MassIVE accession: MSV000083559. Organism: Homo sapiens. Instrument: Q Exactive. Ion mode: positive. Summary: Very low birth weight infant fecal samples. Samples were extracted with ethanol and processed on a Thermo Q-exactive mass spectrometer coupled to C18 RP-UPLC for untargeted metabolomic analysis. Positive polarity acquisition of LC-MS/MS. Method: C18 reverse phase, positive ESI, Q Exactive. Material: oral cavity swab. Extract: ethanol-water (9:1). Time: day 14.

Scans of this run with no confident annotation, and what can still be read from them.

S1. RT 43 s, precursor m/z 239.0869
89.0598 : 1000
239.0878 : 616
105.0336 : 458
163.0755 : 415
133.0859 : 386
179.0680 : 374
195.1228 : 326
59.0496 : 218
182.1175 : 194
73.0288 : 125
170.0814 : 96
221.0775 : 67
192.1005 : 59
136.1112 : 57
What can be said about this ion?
By mass alone: 73.0288 C3H5O2+, 59.0496 C3H7O+.

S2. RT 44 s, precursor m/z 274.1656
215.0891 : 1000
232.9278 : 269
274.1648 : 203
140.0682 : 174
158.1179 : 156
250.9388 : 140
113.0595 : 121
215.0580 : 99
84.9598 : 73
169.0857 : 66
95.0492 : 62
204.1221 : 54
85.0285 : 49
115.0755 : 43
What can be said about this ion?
Tentative composition C13H24NO5+. A better scan would help confirm this. Some main peaks are unassigned, so the spectrum may be mixed.

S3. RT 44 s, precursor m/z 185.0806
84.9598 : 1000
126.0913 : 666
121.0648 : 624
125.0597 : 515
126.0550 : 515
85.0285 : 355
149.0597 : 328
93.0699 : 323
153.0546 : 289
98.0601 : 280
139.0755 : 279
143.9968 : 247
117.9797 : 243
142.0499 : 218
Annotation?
Ion C9H13O4+, likely [M+H]+ of C9H12O4; structure open.

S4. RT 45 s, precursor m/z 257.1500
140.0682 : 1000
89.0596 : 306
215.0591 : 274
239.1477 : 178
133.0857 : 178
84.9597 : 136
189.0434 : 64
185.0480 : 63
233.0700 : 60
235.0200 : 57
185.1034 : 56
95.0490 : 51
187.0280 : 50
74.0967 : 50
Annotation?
Tentative composition C15H22NaO2+. This ion alone may not settle the call. Some main peaks are unassigned, so the spectrum may be mixed.

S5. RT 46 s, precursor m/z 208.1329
208.1332 : 1000 C12H18NO2+ (precursor)
122.0964 : 533 C8H12N+ loss of C4H6O2
84.9598 : 520
87.0441 : 383 C4H7O2+
184.9689 : 286
149.0597 : 242 C9H9O2+ loss of C3H9N
146.0600 : 214 C9H8NO+ loss of C3H10O
143.9968 : 199
149.0959 : 154 C10H13O+ loss of C2H5NO
105.0335 : 152 C7H5O+
125.9860 : 130
81.0700 : 125 C6H9+
123.0803 : 102 C8H11O+ loss of C4H7NO
163.0389 : 98
Best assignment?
Tentative composition C12H18NO2+.

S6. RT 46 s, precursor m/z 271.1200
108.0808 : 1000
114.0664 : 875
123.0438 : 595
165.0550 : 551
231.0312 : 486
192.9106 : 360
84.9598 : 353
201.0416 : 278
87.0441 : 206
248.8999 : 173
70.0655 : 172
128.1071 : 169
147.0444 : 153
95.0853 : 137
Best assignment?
By mass alone: 108.0808 C7H10N+, 95.0853 C7H11+, 87.0441 C4H7O2+, 70.0655 C4H8N+. Often a marker: 70.0655 (proline immonium); isomers are possible.

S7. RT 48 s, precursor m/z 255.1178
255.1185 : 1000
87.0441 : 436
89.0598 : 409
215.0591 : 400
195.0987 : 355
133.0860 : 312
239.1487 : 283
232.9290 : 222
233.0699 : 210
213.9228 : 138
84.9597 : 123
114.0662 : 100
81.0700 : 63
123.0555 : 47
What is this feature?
By mass alone: 89.0598 C4H9O2+, 87.0441 C4H7O2+, 81.0700 C6H9+. Often a marker: 89.0598 (polyethylene glycol unit); isomers are possible.

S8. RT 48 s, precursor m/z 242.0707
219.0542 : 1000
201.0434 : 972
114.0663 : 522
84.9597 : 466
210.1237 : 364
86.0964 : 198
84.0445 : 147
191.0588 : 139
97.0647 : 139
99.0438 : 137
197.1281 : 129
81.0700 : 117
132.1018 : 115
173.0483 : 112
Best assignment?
By mass alone: 86.0964 C5H12N+, 84.0445 C4H6NO+, 81.0700 C6H9+. Often a marker: 86.0964 (leucine or isoleucine immonium); isomers are possible.

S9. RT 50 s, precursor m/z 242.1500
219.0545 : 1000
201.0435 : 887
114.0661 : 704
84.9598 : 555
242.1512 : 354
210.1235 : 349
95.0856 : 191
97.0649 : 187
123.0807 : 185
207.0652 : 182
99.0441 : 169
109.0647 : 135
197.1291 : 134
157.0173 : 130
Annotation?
Mass differences fit CH4O to 210.1235, CH3NO to 197.1291. By mass alone: 95.0856 C7H11+.

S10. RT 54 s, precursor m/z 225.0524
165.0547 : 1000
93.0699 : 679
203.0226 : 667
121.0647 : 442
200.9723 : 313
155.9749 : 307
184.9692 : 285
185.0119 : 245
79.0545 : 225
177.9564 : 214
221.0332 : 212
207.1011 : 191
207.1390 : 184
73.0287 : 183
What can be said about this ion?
By mass alone: 79.0545 C6H7+, 73.0287 C3H5O2+.

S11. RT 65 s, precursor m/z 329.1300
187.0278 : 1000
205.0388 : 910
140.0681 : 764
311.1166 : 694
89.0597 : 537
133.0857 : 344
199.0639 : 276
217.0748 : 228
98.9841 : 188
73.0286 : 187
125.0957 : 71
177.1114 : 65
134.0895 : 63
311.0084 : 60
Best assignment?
By mass alone: 89.0597 C4H9O2+, 73.0286 C3H5O2+. Often a marker: 89.0597 (polyethylene glycol unit); isomers are possible.

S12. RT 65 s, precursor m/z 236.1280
132.0807 : 1000 C9H10N+
190.1225 : 627 C12H16NO+ loss of CH2O2
178.0862 : 526 C10H12NO2+ from *CNC(Cc1ccccc1)C(=O)O
166.0862 : 451 C9H12NO2+ from *NC(Cc1ccccc1)C(=O)O
120.0808 : 392 C8H10N+ phenylalanine immonium
236.1278 : 296 C13H18NO3+ (precursor)
133.0842 : 125
87.0442 : 116 C4H7O2+
155.1068 : 112 C9H15O2+ loss of C4H3NO
119.0727 : 100 C8H9N+•
191.1266 : 92
213.9227 : 88
172.1122 : 72 C12H14N+ loss of CH2O2 + H2O
57.0704 : 69 C4H9+
Which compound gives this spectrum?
Likely 2-(3-oxobutylamino)-3-phenylpropanoic acid, CC(=O)CCNC(Cc1ccccc1)C(=O)O (C13H17NO3, [M+H]+). Class: Carboxylic acids and derivatives.
Chance of each structure for C13H17NO3 [M+H]+: 2-(3-oxobutylamino)-3-phenylpropanoic acid, CC(=O)CCNC(Cc1ccccc1)C(=O)O 0.72 | 2-amino-3-[4-(3-oxobutyl)phenyl]propanoic acid, CC(=O)CCc1ccc(CC(N)C(=O)O)cc1 0.04 | something else 0.24

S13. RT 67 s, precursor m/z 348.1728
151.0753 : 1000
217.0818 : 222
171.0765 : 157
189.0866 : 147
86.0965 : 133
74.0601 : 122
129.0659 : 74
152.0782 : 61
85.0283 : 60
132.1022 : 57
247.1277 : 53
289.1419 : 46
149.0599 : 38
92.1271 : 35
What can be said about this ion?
By mass alone: 86.0965 C5H12N+, 85.0283 C4H5O2+, 74.0601 C3H8NO+.

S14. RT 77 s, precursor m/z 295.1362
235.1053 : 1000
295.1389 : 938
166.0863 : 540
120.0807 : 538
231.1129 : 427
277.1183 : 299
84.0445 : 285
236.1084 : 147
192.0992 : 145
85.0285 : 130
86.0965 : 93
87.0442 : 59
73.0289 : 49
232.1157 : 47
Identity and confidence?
By mass alone: 87.0442 C4H7O2+, 86.0965 C5H12N+, 85.0285 C4H5O2+, 84.0445 C4H6NO+. Often a marker: 84.0445 (glutamate or glutamine fragment); isomers are possible.

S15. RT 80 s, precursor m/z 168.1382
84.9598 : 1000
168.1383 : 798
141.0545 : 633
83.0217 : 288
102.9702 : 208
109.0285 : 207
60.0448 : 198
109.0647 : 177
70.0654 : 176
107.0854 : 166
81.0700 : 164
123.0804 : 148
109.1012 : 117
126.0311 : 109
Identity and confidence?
Ion C10H18NO+, likely [M+NH4]+ of C10H14O; structure open. Some main peaks are unassigned, so the spectrum may be mixed.

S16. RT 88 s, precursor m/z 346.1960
72.0811 : 1000 C4H10N+
229.1185 : 798 C10H17N2O4+
201.1233 : 633 C9H17N2O3+
183.1127 : 280 C9H15N2O2+
102.0547 : 162 C4H8NO2+
149.0602 : 75 C9H9O2+
86.0965 : 61 C5H12N+
241.0740 : 52
55.0547 : 52 C4H7+
199.1795 : 44 C11H23N2O+
84.0445 : 42 C4H6NO+
118.0863 : 37
70.0654 : 36
165.0058 : 35
Which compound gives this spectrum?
Ion C15H28N3O6+, likely [M+H]+ of C15H27N3O6; structure open.
Chance of each structure for C15H27N3O6 [M+H]+: Val-Glu-Val, CC(C)C(N)C(=O)NC(CCC(=O)O)C(=O)NC(C(=O)O)C(C)C 0.28 | Glu-Val-Val, CC(C)C(NC(=O)C(NC(=O)C(N)CCC(=O)O)C(C)C)C(=O)O 0.10 | something else 0.62

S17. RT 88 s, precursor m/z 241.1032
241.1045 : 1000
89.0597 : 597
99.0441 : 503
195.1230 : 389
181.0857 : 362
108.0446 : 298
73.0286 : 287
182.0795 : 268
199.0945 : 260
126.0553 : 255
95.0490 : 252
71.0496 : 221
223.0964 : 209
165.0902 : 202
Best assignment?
By mass alone: 89.0597 C4H9O2+, 73.0286 C3H5O2+, 71.0496 C4H7O+. Often a marker: 89.0597 (polyethylene glycol unit); isomers are possible.

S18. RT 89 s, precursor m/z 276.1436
230.1387 : 1000 C11H20NO4+ loss of CH2O2
84.0809 : 854 C5H10N+
130.0862 : 724 C6H12NO2+
102.0914 : 292 C5H12NO+
231.1421 : 143
276.1443 : 113 C12H22NO6+ (precursor)
73.0286 : 93 C3H5O2+
101.0597 : 68 C5H9O2+
235.1685 : 49
131.0900 : 49
199.0967 : 45 C10H15O4+ loss of C2H7NO2
85.0842 : 39
74.0967 : 37
What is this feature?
Ion C12H22NO6+, likely [M+H]+ of C12H21NO6; structure open. Class: Carboxylic acids and derivatives.

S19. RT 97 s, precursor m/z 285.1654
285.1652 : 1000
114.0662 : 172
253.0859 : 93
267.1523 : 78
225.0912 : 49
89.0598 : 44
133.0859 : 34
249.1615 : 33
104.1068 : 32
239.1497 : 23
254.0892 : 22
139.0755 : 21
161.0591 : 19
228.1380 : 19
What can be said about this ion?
By mass alone: 104.1068 C5H14NO+, 89.0598 C4H9O2+. Often a marker: 104.1068 (choline), 89.0598 (polyethylene glycol unit); isomers are possible.

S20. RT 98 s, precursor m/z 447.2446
72.0810 : 1000 C4H10N+
201.1234 : 527 C9H17N2O3+
247.1286 : 489 C10H19N2O5+
173.1284 : 413 C8H17N2O2+
285.0202 : 306
128.1069 : 294 C7H14NO+
156.0113 : 291
132.1019 : 215 C6H14NO2+
217.0822 : 212 C8H13N2O5+
183.1129 : 152 C9H15N2O2+
108.0444 : 138 C6H6NO+
86.0964 : 135 C5H12N+
298.1384 : 129 C13H20N3O5+
74.0602 : 106 C3H8NO+
Best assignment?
Tentative composition C19H35N4O8+.

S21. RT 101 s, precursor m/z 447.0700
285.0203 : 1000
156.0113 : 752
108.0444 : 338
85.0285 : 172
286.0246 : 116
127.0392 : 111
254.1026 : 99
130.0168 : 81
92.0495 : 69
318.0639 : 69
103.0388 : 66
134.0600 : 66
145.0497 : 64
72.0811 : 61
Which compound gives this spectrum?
Ranked ion formulas (unconfirmed): C16H19N2O11S+ 0.08. By mass alone: 103.0388 C4H7O3+, 92.0495 C6H6N+, 85.0285 C4H5O2+, 72.0811 C4H10N+.

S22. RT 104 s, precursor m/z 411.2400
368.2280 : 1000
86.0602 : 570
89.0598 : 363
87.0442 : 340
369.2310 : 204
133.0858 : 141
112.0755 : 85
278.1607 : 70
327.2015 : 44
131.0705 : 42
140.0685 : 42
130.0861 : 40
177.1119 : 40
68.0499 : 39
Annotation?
By mass alone: 89.0598 C4H9O2+, 87.0442 C4H7O2+, 86.0602 C4H8NO+. Often a marker: 89.0598 (polyethylene glycol unit); isomers are possible.

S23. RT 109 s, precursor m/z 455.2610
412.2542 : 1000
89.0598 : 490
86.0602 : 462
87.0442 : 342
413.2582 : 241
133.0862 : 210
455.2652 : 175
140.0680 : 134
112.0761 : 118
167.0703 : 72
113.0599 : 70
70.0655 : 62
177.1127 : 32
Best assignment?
Tentative composition C22H40NaO8+. This ion alone may not settle the call. Some main peaks are unassigned, so the spectrum may be mixed.

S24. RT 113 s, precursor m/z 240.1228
240.1230 : 1000 C12H18NO4+ (precursor)
126.0549 : 352 C6H8NO2+
99.0441 : 112 C5H7O2+
89.0598 : 42 C4H9O2+
223.1327 : 42
111.0805 : 41 C7H11O+
109.0648 : 33 C7H9O+
69.0702 : 32 C5H9+
163.0753 : 32 C10H11O2+ loss of C2H7NO2
95.0492 : 29 C6H7O+
123.0804 : 29 C8H11O+
73.0287 : 28 C3H5O2+
205.1221 : 26
163.1118 : 25 C11H15O+ loss of CH3NO3
What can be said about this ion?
Ion C12H18NO4+, likely [M+H]+ of C12H17NO4; structure open.

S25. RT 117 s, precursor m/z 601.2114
181.0496 : 1000 C9H9O4+
601.2086 : 680 C26H42NaO10S2+ (precursor)
140.0683 : 216
249.1127 : 211 C14H17O4+
357.1159 : 178
205.0470 : 96 C9H10NaO4+
369.1866 : 85
219.0657 : 82
229.0739 : 81 C7H17O6S+
167.0703 : 75 C9H11O3+
213.0729 : 72
403.1419 : 68
195.0992 : 63 C9H16NaO3+
167.0337 : 61 C8H7O4+
Which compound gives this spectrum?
Tentative composition C26H42NaO10S2+. This ion alone may not settle the call.

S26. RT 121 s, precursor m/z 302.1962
267.1224 : 1000
256.1906 : 742 C14H26NO3+ loss of CH2O2
249.1122 : 405
86.0965 : 282 C5H12N+
125.0597 : 276 C7H9O2+
302.1970 : 246 C15H28NO5+ (precursor)
99.0441 : 193 C5H7O2+
268.1259 : 182
238.1801 : 171 C14H24NO2+ loss of CH2O2 + H2O
285.1327 : 167
221.1170 : 156 C13H17O3+ loss of C2H11NO2
231.1023 : 151
109.0648 : 127 C7H9O+
111.0805 : 115 C7H11O+
Identity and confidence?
Tentative composition C15H28NO5+.
Chance of each structure for C15H27NO5 [M+H]+: 9-[[(1S)-1-carboxy-3-methylbutyl]amino]-9-oxononanoic acid, CC(C)CC(NC(=O)CCCCCCCC(=O)O)C(=O)O (in silico) 0.11 | something else 0.89

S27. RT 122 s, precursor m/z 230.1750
184.1696 : 1000 C11H22NO+ loss of CH2O2
169.0859 : 165
185.1730 : 135
230.1751 : 123 C12H24NO3+ (precursor)
166.1590 : 63 C11H20N+ loss of CH2O2 + H2O
99.0441 : 56 C5H7O2+
96.0444 : 55 C5H6NO+
72.0811 : 54 C4H10N+
183.1016 : 48
121.1011 : 40
195.1014 : 37
125.0597 : 36
149.0960 : 34
141.0908 : 34
Best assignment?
Ion C12H24NO3+, likely [M+H]+ of C12H23NO3; structure open.

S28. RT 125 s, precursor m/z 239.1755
239.1754 : 1000 C13H23N2O2+ (precursor)
125.1073 : 129 C7H13N2+
217.0749 : 63
89.0598 : 58
105.0336 : 39 C7H5O+
163.0753 : 35
95.0491 : 27 C6H7O+
235.0852 : 26
181.0858 : 25
133.0858 : 22
153.0910 : 22 C9H13O2+ loss of C4H10N2
59.0496 : 19 C3H7O+
199.0636 : 19
99.0440 : 18 C5H7O2+
Identity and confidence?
The ion is C13H23N2O2+. A better scan would help confirm this.

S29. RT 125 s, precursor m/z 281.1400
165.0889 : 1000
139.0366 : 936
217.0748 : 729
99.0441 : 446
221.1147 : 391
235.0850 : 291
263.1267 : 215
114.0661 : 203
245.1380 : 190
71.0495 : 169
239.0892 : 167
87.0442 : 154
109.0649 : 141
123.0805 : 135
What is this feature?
By mass alone: 87.0442 C4H7O2+.
